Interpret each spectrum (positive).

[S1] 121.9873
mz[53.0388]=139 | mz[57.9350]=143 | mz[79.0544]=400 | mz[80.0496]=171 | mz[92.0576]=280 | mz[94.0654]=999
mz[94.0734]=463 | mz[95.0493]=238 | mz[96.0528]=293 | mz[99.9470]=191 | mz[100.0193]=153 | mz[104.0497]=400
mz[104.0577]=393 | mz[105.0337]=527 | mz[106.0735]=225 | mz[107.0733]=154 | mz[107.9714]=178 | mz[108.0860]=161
No annotation. Retention 400 s.

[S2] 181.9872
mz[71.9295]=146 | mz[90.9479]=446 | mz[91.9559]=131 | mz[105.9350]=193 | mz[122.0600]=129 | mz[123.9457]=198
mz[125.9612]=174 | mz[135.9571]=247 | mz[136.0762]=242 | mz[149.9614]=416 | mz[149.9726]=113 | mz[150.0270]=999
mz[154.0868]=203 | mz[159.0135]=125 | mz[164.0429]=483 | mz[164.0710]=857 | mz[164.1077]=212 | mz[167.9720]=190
Likely iron adduct ion: FeC3H10O5+. This scan alone may not settle the call. Estimated probability 0.85. Retention 409 s.

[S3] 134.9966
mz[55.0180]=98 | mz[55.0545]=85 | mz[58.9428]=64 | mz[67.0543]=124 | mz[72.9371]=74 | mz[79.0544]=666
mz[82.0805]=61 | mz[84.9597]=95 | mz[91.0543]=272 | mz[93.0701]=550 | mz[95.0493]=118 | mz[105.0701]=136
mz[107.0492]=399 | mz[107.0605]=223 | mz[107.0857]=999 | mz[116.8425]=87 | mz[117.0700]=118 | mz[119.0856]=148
By mass alone: 55.0180 C3H3O+. Retention 400 s.

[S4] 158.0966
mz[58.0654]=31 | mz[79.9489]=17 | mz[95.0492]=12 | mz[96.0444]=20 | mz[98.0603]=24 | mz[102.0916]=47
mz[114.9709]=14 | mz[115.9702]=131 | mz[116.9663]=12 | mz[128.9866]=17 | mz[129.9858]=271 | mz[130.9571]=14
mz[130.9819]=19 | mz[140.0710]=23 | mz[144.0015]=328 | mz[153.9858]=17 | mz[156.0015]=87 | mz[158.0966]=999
Best ion formula, uncertain: C11H12N+. This spectrum alone may not be enough to confirm it. Retention 399 s.

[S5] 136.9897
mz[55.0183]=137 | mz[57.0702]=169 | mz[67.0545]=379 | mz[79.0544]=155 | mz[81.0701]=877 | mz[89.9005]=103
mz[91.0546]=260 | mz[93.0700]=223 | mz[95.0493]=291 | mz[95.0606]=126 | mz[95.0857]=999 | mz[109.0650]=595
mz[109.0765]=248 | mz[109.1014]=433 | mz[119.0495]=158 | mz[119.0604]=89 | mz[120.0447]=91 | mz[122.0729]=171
Likely iron adduct ion: FeC2H9O3+. This scan alone may not settle the call. Estimated probability 0.95. Retention 402 s.

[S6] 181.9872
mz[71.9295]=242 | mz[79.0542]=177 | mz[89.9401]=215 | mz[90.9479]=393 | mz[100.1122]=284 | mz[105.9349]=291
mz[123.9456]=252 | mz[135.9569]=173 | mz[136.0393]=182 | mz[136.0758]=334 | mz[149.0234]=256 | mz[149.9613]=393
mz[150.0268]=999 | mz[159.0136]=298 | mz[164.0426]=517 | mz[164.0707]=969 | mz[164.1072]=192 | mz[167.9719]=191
Likely inorganic or metal-containing ion. Estimated probability 0.80. Retention 398 s.

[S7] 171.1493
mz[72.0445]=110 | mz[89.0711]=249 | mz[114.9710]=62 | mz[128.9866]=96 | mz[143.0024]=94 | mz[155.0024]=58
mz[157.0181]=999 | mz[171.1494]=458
Best ion formula, uncertain: C9H19N2O+. Much of the strong signal is not assigned to this ion. Retention 410 s.

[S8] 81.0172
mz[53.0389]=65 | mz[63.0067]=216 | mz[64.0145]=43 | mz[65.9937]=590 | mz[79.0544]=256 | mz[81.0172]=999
Losses from the precursor: H2O to 63.0067. Retention 405 s.

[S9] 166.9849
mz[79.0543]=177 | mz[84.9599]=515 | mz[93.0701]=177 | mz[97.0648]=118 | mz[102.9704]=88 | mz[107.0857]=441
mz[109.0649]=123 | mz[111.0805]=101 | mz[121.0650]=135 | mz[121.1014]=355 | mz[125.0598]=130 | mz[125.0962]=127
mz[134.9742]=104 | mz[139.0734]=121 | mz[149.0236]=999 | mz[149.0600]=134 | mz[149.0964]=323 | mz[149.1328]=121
Unassigned. Retention 410 s.

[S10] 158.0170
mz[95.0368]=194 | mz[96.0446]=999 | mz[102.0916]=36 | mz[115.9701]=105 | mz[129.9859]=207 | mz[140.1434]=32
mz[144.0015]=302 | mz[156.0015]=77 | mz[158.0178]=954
Losses from the precursor: C2H4 to 129.9859, C3H6 to 115.9701. Retention 403 s.

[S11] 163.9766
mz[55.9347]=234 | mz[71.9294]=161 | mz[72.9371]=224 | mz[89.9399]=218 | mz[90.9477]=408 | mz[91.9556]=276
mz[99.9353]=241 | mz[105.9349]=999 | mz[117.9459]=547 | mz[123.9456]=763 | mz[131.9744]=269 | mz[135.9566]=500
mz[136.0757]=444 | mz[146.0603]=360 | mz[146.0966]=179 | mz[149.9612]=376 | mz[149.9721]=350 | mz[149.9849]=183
Likely inorganic or metal-containing ion. Estimated probability 0.80. Retention 408 s.

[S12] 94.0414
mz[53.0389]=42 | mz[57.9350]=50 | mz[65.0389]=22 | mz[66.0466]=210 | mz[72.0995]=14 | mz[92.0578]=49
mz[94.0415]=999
Losses from the precursor: CO to 66.0466. By mass alone: 65.0389 C5H5+, 53.0389 C4H5+. Retention 401 s.

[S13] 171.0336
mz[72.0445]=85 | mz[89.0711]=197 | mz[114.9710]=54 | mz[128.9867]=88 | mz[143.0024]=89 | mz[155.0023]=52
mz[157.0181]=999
Likely calcium adduct ion: CaC7H10NNa+. Estimated probability 0.72. Retention 404 s.

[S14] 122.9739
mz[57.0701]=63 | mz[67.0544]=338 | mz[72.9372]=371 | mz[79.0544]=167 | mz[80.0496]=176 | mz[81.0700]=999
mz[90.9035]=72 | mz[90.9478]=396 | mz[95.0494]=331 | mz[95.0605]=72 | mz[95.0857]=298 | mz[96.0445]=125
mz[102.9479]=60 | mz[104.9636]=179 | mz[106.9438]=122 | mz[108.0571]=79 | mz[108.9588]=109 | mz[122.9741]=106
Losses from the precursor: H2O to 104.9636, CH4O to 90.9478. Retention 408 s.

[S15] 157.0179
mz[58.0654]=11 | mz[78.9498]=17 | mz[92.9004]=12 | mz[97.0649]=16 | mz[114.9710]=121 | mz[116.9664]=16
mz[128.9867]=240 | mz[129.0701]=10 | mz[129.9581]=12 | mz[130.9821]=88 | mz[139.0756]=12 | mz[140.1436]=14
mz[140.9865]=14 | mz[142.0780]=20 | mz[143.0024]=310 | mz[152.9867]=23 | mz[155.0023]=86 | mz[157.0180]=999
Losses from the precursor: C2H4 to 128.9867, C3H6 to 114.9710. Retention 401 s.

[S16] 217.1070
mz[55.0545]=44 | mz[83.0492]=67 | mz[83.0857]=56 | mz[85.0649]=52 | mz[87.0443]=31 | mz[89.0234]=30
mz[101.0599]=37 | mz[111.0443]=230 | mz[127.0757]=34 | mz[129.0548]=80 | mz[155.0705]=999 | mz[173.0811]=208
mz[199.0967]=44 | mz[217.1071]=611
Tentatively Lactone G (AA-DEG), O=C1CCCCC(=O)OCCOCCO1 or a related isomer (C10H16O5, [M+H]+). Estimated probability 0.60. Retention 408 s.
Chance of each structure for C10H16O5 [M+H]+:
  Lactone G (AA-DEG), O=C1CCCCC(=O)OCCOCCO1, p=46%
  not listed, p=54%

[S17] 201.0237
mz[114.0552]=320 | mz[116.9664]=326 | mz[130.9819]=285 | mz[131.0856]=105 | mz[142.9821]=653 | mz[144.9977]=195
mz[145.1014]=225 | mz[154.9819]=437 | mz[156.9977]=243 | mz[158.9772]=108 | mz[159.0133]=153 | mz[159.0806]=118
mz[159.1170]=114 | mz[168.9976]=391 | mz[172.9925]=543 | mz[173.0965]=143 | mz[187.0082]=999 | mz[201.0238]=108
Losses from the precursor: C2H4 to 172.9925, CH4O to 168.9976, C2H2O to 159.0133, C2H6O to 154.9819. Retention 406 s.

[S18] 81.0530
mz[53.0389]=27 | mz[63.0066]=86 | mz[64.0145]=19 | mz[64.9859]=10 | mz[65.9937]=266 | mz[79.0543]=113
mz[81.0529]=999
Best ion formula, uncertain: C5H6N+. What was isolated is the M+1 isotope of that ion. Retention 400 s.

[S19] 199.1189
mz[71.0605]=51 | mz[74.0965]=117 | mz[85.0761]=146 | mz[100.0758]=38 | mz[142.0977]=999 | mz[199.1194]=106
Likely Mebicar, CN1C(=O)N(C)C2C1N(C)C(=O)N2C (C8H14N4O2, [M+H]+). Class: Azolidines. Estimated probability 0.70. Retention 408 s.
Chance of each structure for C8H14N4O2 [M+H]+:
  Mebicar, CN1C(=O)N(C)C2C1N(C)C(=O)N2C, p=70%
  not listed, p=30%

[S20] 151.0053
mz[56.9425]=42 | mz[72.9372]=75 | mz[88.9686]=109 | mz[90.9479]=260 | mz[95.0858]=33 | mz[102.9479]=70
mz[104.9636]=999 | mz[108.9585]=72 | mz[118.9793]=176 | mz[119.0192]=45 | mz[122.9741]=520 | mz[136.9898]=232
Likely inorganic or metal-containing ion. Estimated probability 0.80. Retention 403 s.

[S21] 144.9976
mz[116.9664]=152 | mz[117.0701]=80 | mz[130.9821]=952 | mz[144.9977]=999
Likely inorganic or metal-containing ion. Estimated probability 0.80. Retention 402 s.

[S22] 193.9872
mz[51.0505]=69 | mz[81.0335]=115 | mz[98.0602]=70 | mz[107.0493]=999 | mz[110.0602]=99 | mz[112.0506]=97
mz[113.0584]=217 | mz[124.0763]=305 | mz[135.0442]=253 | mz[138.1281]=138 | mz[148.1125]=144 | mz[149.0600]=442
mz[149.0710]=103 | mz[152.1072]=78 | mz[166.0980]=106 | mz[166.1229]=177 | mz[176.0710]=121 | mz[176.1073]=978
Unknown. Retention 409 s.

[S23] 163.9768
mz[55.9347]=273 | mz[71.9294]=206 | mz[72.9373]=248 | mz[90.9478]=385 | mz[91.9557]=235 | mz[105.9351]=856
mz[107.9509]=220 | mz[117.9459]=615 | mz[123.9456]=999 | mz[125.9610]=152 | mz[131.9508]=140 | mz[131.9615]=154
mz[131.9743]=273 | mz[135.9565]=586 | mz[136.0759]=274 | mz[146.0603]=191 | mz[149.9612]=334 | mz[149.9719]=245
Likely inorganic or metal-containing ion. Estimated probability 0.80. Retention 397 s.

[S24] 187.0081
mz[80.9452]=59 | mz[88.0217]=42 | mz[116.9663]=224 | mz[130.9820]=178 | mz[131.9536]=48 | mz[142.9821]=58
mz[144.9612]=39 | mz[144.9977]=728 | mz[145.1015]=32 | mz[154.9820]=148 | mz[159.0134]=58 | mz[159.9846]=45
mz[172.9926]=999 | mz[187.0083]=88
Losses from the precursor: CH4O to 154.9820, C2H2O to 144.9977. Retention 406 s.

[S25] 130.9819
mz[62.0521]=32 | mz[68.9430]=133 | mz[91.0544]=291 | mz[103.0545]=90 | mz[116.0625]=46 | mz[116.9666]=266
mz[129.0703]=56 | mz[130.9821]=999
No confident match or formula. Retention 402 s.

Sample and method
MS platform: Q Exactive HF
Study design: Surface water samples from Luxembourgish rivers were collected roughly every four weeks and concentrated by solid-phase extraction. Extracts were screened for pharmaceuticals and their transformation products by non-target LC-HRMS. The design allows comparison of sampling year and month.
Method: LC-HRMS Q Exactive HF, positive mode
Setting: river, Luxembourg monitoring
Extract: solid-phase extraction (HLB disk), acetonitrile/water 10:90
Material: river surface water
Data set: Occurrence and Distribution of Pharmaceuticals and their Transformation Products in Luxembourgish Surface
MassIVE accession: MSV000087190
